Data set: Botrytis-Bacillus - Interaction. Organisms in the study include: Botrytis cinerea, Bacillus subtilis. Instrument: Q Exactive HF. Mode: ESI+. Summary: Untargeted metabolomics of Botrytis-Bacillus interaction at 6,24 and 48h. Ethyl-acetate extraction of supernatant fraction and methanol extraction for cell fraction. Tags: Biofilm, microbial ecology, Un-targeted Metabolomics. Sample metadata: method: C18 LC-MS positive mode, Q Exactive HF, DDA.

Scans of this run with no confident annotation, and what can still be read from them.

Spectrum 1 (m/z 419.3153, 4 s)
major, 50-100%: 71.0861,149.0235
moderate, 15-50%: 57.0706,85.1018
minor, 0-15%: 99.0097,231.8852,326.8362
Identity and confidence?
Likely formula C26H42O4 ([M+H]+, ion C26H43O4+). (p = 0.97).
Peak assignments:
- 57.0706 = C4H9+
- 71.0861 = C5H11+
- 85.1018 = C6H13+
- 149.0235 = C8H5O3+
Chance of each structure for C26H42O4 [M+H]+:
- Diisononyl phthalate, CC(C)CCCCCCOC(=O)c1ccccc1C(=O)OCCCCCCC(C)C 0.30
- Bis(3,5,5-trimethylhexyl) phthalate, CC(CCOC(=O)c1ccccc1C(=O)OCCC(C)CC(C)(C)C)CC(C)(C)C 0.05
- bis(2,4-dimethylheptyl) benzene-1,2-dicarboxylate, CCCC(C)CC(C)COC(=O)c1ccccc1C(=O)OCC(C)CC(C)CCC 0.03
- something else 0.62

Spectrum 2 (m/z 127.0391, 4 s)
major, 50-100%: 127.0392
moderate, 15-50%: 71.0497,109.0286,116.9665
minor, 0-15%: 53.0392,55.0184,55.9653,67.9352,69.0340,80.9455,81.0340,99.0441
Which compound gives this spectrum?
The ion is C6H7O3+. (p = 1.00).
Peak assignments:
- 53.0392 = C4H5+ (loss of C2H2O3)
- 55.0184 = C3H3O+ (loss of C3H4O2)
- 69.0340 = C4H5O+ (loss of C2H2O2)
- 71.0497 = C4H7O+ (loss of C2O2)
- 81.0340 = C5H5O+ (loss of CH2O2)
- 99.0441 = C5H7O2+ (loss of CO)
- 109.0286 = C6H5O2+ (loss of H2O)
- 127.0392 = C6H7O3+ precursor

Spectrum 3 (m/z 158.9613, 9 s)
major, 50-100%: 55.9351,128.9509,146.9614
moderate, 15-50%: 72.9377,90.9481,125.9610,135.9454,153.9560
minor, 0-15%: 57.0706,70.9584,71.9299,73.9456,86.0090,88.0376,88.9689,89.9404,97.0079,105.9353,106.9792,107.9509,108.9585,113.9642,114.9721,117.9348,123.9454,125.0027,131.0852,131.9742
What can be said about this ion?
Reads as inorganic or metal-containing ion. (p = 0.80)

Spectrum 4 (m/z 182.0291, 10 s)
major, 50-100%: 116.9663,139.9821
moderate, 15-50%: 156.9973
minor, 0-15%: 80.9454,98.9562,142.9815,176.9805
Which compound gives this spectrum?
Reads as inorganic or metal-containing ion. (p = 0.80)

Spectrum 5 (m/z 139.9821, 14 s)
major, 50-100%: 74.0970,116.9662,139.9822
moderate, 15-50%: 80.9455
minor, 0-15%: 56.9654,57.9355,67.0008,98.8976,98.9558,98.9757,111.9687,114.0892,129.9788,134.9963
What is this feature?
Reads as inorganic or metal-containing ion. (p = 0.80)

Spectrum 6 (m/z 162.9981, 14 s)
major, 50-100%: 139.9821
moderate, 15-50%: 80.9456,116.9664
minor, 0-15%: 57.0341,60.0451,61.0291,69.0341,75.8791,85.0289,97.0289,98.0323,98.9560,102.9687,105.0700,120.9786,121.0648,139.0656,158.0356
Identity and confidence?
Reads as inorganic or metal-containing ion. This scan alone may not settle the call. (p = 0.78)

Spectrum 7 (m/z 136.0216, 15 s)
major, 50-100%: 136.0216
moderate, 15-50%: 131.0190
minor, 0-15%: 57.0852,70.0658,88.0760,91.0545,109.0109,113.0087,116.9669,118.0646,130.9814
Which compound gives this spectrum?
Best ion formula, uncertain: C7H6NS+. This scan alone may not settle the call.

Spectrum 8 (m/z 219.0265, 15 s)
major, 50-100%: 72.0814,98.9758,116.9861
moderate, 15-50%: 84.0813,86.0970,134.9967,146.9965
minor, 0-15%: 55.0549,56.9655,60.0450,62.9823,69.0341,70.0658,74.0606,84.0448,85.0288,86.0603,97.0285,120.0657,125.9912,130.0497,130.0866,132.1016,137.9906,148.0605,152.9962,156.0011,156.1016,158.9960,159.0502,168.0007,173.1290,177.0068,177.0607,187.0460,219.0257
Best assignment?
Low-mass fragments fit 97.0285 C5H5O2+, 74.0606 C3H8NO+.

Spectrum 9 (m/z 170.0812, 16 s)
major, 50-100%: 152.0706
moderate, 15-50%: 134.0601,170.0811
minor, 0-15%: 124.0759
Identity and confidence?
Likely pyridoxine, Cc1ncc(CO)c(CO)c1O or a close isomer (C8H11NO3, [M+H]+). (p = 0.85).
Peak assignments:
- 134.0601 = C8H8NO+ (loss of 2 H2O)
- 152.0706 = C8H10NO2+ (loss of H2O)
- 170.0811 = C8H12NO3+ precursor
Chance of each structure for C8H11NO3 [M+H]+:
- pyridoxine, Cc1ncc(CO)c(CO)c1O 0.46
- something else 0.54

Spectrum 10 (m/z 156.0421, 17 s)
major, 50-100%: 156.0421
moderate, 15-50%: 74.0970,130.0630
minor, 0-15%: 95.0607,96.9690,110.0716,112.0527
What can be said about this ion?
Best ion formula, uncertain: C8H7NNaO+. Another ion of the same compound would help confirm this.

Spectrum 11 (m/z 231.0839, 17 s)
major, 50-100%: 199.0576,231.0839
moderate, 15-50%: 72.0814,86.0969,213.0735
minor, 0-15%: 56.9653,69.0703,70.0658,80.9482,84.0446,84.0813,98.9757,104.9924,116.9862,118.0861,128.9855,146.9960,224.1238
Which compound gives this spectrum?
Mass differences fit H2O to 213.0735, CH4O to 199.0576. Low-mass fragments fit 72.0814 C4H10N+.

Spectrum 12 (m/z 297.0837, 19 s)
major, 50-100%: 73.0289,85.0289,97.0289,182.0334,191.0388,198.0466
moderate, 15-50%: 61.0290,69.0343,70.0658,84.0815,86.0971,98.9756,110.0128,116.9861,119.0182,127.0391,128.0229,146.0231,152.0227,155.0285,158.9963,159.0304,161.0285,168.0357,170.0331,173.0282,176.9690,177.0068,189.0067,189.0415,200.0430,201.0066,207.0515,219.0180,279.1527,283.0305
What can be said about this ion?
Low-mass fragments fit 127.0391 C6H7O3+, 97.0289 C5H5O2+, 86.0971 C5H12N+, 85.0289 C4H5O2+, 84.0815 C5H10N+, 73.0289 C3H5O2+, 70.0658 C4H8N+, 61.0290 C2H5O2+.

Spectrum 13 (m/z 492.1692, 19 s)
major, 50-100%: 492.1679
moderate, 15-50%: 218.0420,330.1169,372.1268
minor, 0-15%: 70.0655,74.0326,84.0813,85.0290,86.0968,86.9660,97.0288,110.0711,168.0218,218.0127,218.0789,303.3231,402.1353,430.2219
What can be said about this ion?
Formula candidates: C24H32NO6P2+, score 0.17. Mass differences fit C6H10O5 to 330.1169. Low-mass fragments fit 110.0711 C5H8N3+, 97.0288 C5H5O2+, 86.0968 C5H12N+, 85.0290 C4H5O2+, 84.0813 C5H10N+, 70.0655 C4H8N+.

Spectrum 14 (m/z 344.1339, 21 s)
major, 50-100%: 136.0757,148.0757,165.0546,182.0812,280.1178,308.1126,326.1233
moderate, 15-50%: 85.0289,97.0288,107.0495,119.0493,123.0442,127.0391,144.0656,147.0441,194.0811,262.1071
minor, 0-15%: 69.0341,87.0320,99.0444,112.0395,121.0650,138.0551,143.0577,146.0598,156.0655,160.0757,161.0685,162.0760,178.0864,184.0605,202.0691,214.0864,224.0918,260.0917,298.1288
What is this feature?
Likely N-Fructosyl tyrosine, O=C(O)C(Cc1ccc(O)cc1)NCC1(O)OC(CO)C(O)C1O or a close isomer (C15H21NO8, [M+H]+). Class: Carboxylic acids and derivatives. (p = 0.82).
Peak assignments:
- 69.0341 = C4H5O+
- 85.0289 = C4H5O2+
- 97.0288 = C5H5O2+
- 99.0444 = C5H7O2+
- 107.0495 = C7H7O+
- 112.0395 = C5H6NO2+
- 119.0493 = C8H7O+
- 121.0650 = C8H9O+
- 123.0442 = C7H7O2+
- 127.0391 = C6H7O3+
- 136.0757 = C8H10NO+
- 138.0551 = C7H8NO2+
- 144.0656 = C6H10NO3+
- 146.0598 = C9H8NO+
- 147.0441 = C9H7O2+
- 148.0757 = C9H10NO+
- 156.0655 = C7H10NO3+
- 160.0757 = C10H10NO+
- 162.0760 = C6H12NO4+
- 165.0546 = C9H9O3+
- 178.0864 = C10H12NO2+
- 182.0812 = C9H12NO3+
- 184.0605 = C8H10NO4+
- 194.0811 = C10H12NO3+
- 214.0864 = C13H12NO2+
- 224.0918 = C11H14NO4+
- 260.0917 = C14H14NO4+ (loss of CH8O4)
- 262.1071 = C14H16NO4+ (loss of CH6O4)
- 280.1178 = C14H18NO5+ (loss of CH2O2 + H2O)
- 298.1288 = C14H20NO6+ (loss of CH2O2)
- 308.1126 = C15H18NO6+ (loss of 2 H2O)
- 326.1233 = C15H20NO7+ (loss of H2O)
Chance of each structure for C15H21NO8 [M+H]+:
- N-(1-deoxy-fructopyranos-1-yl)-tyrosine betaine, O=C(O)C(Cc1ccc(O)cc1)NCC1(O)OCC(O)C(O)C1O 0.18
- N-Fructosyl tyrosine, O=C(O)C(Cc1ccc(O)cc1)NCC1(O)OC(CO)C(O)C1O 0.17
- O=C(O)C(Cc1ccc(O)cc1)NCC(=O)C(O)C(O)C(O)CO 0.03
- something else 0.62

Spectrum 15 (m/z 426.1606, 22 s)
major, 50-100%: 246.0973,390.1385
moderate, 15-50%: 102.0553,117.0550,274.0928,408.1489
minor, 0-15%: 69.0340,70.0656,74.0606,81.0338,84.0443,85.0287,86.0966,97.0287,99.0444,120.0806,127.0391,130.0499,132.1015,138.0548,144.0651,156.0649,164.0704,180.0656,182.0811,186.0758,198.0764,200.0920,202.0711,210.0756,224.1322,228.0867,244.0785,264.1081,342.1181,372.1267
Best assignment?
The ion is C16H28NO12+. (p = 0.98).
Peak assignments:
- 69.0340 = C4H5O+
- 70.0656 = C4H8N+
- 74.0606 = C3H8NO+
- 81.0338 = C5H5O+
- 84.0443 = C4H6NO+
- 85.0287 = C4H5O2+
- 86.0966 = C5H12N+
- 97.0287 = C5H5O2+
- 99.0444 = C5H7O2+
- 102.0553 = C4H8NO2+
- 117.0550 = C5H9O3+
- 120.0806 = C8H10N+
- 127.0391 = C6H7O3+
- 130.0499 = C5H8NO3+
- 132.1015 = C6H14NO2+
- 138.0548 = C7H8NO2+
- 144.0651 = C6H10NO3+
- 156.0649 = C7H10NO3+
- 164.0704 = C9H10NO2+
- 180.0656 = C9H10NO3+
- 182.0811 = C9H12NO3+
- 186.0758 = C8H12NO4+
- 198.0764 = C9H12NO4+
- 200.0920 = C9H14NO4+
- 202.0711 = C8H12NO5+
- 210.0756 = C10H12NO4+
- 228.0867 = C10H14NO5+
- 246.0973 = C10H16NO6+
- 264.1081 = C10H18NO7+
- 274.0928 = C11H16NO7+
- 342.1181 = C15H20NO8+ (loss of CH8O4)

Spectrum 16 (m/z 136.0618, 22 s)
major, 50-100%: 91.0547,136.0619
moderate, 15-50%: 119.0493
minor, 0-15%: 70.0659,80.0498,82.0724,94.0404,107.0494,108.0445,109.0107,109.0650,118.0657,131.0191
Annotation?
The ion is C5H6N5+.
